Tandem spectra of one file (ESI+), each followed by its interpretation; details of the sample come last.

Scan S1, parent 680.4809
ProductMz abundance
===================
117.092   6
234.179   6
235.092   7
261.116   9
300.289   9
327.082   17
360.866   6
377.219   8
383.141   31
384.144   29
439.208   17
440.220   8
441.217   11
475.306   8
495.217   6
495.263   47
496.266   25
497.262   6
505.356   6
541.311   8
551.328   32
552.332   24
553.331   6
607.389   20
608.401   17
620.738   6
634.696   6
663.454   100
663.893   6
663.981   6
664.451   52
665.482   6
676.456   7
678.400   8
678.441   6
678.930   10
Tentative composition C42H67NO4P+. (p = 0.59). Retention time: 535 s.
Peak formulas, by exact mass: 383.141 = C22H24O4P+; 439.208 = C26H32O4P+; 441.217 = C26H34O4P+; 495.263 = C30H40O4P+; 496.266 = C29H39NO4P+; 551.328 = C34H48O4P+; 607.389 = C38H56O4P+; 663.454 = C42H64O4P+; 664.451 = C41H63NO4P+

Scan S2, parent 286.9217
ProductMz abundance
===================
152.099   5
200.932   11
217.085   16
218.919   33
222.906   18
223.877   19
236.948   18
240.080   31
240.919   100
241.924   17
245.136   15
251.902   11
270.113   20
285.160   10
Likely inorganic or metal-containing ion. This scan alone may not settle the call. (p = 0.59). Retention time: 577 s.

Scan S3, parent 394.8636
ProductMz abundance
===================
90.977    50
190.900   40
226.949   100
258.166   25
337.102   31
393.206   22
Likely inorganic or metal-containing ion. This scan alone may not settle the call. (p = 0.76). Retention time: 543 s.

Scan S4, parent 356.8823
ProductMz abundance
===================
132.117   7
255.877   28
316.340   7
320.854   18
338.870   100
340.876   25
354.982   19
Neutral losses: H2O to 338.870. Ranked ion formulas (unconfirmed): C12H4BrCl2N2O2+ (score 0.16, explains 45%). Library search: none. Retention time: 513 s.

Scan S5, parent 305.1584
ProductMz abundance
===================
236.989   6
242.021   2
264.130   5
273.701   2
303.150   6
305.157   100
Tentative composition C12H26NaO7+. Another ion of the same compound would help confirm this. Retention time: 593 s.

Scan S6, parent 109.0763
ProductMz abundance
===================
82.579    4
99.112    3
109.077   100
Tentative composition C6H9N2+. Possibly formed in the source. Retention time: 576 s.

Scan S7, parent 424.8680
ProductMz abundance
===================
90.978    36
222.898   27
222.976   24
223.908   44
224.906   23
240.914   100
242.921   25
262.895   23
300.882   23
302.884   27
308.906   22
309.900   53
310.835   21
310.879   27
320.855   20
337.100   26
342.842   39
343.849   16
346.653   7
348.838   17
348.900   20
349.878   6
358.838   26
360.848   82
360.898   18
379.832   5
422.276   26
Ranked ion formulas (unconfirmed): C7H9BrCl2NaO10+ (score 0.75, explains 83%). Top candidate: [M+Na]+ of C7H9BrCl2O10. Assuming C7H9BrCl2NaO10+: main product ions: 360.898 C6H8BrClNaO9+, 360.848 C6H5BrCl2NaO7+, 348.900 C7H7BrClO9+, 348.838 C3H4BrCl2O10+, 310.879 C4H5BrClO9+, 302.884 C4H6BrClNaO7+, 300.882 C3H3BrNaO10+, 222.976 C4H9Cl2O6+. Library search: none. Retention time: 555 s.

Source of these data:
Species: Homo sapiens
Mass spectrometer: maXis
Study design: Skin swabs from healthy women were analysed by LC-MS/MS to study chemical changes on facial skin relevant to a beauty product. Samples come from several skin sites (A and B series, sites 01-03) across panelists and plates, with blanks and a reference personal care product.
Preparation in this study: Skin swabbed with moist swab (50% ethanol), extracted in ethanol-water 1:1, internal standards sulfadimethoxine and sulfachloropyridazine; reverse phase C18, ESI positive, maXis QTOF.
Run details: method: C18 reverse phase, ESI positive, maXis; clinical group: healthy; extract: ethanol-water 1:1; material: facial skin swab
Title: Shiseido skin samples
